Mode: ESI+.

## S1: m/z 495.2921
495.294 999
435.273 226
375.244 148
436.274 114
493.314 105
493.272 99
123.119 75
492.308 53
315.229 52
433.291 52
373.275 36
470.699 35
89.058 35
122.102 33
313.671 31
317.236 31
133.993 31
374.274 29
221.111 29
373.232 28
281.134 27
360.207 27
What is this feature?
Precursor loses C6H12O6 to 315.229. Main product ions: 433.291 C24H42NaO5+, 373.232 C21H34NaO4+, 315.229 C19H32NaO2+, 281.134 C13H22NaO5+. Best ion formula, uncertain: C25H44NaO8+. It comes off at 6.6 min.

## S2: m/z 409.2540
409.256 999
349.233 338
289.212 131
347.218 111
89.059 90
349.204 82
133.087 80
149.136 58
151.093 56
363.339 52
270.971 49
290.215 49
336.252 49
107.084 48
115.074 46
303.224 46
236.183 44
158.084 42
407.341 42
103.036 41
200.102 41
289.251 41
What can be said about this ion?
Precursor loses C2H4O2 to 349.233. Best ion formula, uncertain: C21H38NaO6+. A better scan would help confirm this. It comes off at 6.6 min.

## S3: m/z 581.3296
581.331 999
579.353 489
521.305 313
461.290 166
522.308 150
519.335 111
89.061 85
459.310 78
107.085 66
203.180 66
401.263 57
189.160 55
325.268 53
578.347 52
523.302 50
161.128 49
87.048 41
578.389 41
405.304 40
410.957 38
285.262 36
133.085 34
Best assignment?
Precursor loses C2H4O2 to 521.305. Best ion formula, uncertain: C31H49O10+. A better scan would help confirm this. It comes off at 6.6 min.

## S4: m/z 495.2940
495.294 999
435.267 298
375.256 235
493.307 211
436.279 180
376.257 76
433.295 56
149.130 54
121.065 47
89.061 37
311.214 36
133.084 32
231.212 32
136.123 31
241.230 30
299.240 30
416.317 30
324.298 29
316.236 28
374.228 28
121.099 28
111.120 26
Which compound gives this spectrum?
Best ion formula, uncertain: C25H44NaO8+. A better scan would help confirm this. It comes off at 6.7 min.

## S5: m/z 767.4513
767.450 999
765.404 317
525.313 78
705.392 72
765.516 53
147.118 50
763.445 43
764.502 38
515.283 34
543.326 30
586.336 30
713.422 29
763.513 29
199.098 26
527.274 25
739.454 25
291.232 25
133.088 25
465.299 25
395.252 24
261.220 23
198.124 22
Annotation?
Best ion formula, uncertain: C36H72KO14+. Another ion of the same compound would help confirm this. It comes off at 6.6 min.

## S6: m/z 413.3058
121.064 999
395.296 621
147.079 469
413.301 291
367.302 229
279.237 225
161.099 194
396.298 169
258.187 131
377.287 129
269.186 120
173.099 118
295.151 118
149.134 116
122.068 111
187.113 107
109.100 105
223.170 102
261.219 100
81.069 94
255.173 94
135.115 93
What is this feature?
Precursor loses H2O to 395.296. Best ion formula, uncertain: C27H41O3+. A better scan would help confirm this. It comes off at 6.6 min.

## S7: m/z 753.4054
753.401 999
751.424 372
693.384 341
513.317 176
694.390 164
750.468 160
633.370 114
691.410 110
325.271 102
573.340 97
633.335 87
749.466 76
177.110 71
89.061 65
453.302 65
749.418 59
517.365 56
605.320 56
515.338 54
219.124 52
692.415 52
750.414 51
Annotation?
Precursor loses C2H4O2 to 693.384, C6H12O6 to 573.340. No confident formula. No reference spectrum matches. It comes off at 6.7 min.

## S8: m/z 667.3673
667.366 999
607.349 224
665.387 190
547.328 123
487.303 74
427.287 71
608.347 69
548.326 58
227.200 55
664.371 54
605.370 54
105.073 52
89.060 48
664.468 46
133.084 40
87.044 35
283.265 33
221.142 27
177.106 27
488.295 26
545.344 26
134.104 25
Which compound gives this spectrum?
Precursor loses C6H12O6 to 487.303. Fragments with one fitting formula: 89.060 C4H9O2+, 87.044 C4H7O2+. Possible markers: 89.060 (polyethylene glycol unit). No confident formula. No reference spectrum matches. It comes off at 6.6 min.

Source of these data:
Organism or sample type: Homo sapiens
Mass spectrometer: maXis
Preparation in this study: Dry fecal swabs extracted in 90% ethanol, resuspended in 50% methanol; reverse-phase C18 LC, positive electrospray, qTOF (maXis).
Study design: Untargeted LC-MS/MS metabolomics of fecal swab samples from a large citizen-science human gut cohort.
Sample: clinical group: unhealthy (not otherwise specified); material: feces; extract: 90% ethanol, resuspended in 50% methanol
Study: AmericanGut3K dataset
Tags: Fecal
Repository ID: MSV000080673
